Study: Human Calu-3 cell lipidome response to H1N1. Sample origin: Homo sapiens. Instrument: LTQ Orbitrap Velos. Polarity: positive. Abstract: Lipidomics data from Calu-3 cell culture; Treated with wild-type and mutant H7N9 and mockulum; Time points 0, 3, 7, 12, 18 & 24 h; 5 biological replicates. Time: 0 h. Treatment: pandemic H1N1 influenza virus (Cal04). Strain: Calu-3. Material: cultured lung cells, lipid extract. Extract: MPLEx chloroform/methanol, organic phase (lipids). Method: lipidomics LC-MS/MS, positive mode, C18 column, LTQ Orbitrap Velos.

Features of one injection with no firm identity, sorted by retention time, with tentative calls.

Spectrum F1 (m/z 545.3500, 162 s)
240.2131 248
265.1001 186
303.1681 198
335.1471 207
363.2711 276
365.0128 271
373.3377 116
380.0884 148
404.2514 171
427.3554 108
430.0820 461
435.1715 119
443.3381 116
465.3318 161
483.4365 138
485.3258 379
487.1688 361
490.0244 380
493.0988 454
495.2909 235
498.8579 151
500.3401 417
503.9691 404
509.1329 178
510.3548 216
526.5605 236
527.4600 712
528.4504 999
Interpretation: Tentative composition C31H50N2O4P+. This ion alone may not settle the call. Some main peaks are unassigned, so the spectrum may be mixed.

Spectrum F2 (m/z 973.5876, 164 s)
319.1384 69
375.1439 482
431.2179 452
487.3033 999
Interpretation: Tentative composition C58H87O8P2+. This scan alone may not settle the call.

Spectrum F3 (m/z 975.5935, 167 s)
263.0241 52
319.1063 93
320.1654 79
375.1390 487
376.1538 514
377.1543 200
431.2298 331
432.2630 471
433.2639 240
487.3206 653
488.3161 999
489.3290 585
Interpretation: Tentative composition C58H87O8P2+. What was isolated is the M+2 isotope of that ion. Estimated probability 0.77.

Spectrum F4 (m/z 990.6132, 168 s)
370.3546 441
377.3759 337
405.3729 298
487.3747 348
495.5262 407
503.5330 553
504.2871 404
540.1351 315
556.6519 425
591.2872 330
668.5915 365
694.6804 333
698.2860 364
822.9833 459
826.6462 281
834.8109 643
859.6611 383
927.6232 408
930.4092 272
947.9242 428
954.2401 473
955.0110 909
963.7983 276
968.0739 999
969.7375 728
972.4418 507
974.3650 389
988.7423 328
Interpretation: Tentative composition C58H90NO8P2+. This ion alone may not settle the call. Some main peaks are unassigned, so the spectrum may be mixed.

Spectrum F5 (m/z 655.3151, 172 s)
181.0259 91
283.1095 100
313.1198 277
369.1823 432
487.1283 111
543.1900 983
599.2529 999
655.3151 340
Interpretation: Precursor loses C4H8 to 599.2529. Formula candidates: C40H44N2NaO5+ (score 0.48, explains 100%).

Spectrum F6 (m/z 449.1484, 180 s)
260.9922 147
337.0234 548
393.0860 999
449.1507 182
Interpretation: Precursor loses C4H8 to 393.0860. Formula candidates: C24H27NaO5P+ (score 0.11, explains 100%).

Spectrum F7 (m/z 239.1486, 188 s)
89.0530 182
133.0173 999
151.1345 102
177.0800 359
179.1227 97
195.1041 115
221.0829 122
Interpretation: Composition C10H23O6+; not identified further. This scan alone may not settle the call. Some main peaks are unassigned, so the spectrum may be mixed.

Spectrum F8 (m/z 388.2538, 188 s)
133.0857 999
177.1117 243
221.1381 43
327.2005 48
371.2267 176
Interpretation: Likely Octaethylene glycol, OCCOCCOCCOCCOCCOCCOCCOCCO (C16H34O9, [M+NH4]+). Estimated probability 0.81.
Peaks: m/z 133.0857 C6H13O3+ (piece *CCOCCOCCO) | m/z 177.1117 C8H17O4+ (piece *CCOCCOCCOCCO) | m/z 327.2005 C14H31O8+ (piece *OCCOCCOCCOCCOCCOCCOCCO) | m/z 371.2267 C16H35O9+ (loss of NH3)
Candidates for C16H34O9 [M+NH4]+, with the chance of each: Octaethylene glycol, OCCOCCOCCOCCOCCOCCOCCOCCO, p=81% | none of these, p=19%

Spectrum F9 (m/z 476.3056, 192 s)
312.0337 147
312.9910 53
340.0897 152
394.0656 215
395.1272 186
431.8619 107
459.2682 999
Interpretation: Composition C20H46NO11+; not identified further. This scan alone may not settle the call.

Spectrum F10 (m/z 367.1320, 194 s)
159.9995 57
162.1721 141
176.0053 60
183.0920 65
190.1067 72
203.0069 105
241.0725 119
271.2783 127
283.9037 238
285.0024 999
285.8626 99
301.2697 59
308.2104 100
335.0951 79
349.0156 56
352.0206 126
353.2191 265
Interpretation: Composition C17H23N2O5S+; not identified further. This scan alone may not settle the call.

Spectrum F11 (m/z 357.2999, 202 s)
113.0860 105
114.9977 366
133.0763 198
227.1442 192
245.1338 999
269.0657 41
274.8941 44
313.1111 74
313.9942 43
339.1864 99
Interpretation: Tentative composition C21H41O4+. This scan alone may not settle the call. Some main peaks are unassigned, so the spectrum may be mixed.

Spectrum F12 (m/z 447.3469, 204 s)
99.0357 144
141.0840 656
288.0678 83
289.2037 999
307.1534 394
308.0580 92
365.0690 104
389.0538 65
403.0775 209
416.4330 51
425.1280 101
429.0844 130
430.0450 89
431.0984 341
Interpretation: Tentative composition C28H47O4+. This scan alone may not settle the call. Some main peaks are unassigned, so the spectrum may be mixed.

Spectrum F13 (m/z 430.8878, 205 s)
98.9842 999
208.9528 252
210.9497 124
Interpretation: Reads as inorganic or metal-containing ion. Estimated probability 0.80.

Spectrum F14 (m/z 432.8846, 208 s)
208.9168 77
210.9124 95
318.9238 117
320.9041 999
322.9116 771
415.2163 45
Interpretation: Reads as inorganic or metal-containing ion. This scan alone may not settle the call. Estimated probability 0.78.

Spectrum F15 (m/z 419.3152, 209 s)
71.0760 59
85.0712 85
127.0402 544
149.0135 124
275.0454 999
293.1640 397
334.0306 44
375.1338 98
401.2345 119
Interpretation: Tentative composition C26H43O4+. This scan alone may not settle the call. Some main peaks are unassigned, so the spectrum may be mixed.

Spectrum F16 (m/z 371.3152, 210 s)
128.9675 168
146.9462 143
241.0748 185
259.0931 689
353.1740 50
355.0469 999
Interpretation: Composition C22H43O4+; not identified further. This scan alone may not settle the call. Some main peaks are unassigned, so the spectrum may be mixed.

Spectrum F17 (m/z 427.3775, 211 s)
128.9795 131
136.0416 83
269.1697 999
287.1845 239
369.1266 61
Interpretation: Composition C26H51O4+; not identified further. This scan alone may not settle the call. Some main peaks are unassigned, so the spectrum may be mixed.

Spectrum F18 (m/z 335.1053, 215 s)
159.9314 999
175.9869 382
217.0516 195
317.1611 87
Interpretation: Composition C16H19N2O4S+; not identified further. This scan alone may not settle the call. Some main peaks are unassigned, so the spectrum may be mixed.

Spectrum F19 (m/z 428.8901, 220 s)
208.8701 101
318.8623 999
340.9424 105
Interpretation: Tentative composition C9H16Cl6O4P+. This scan alone may not settle the call.
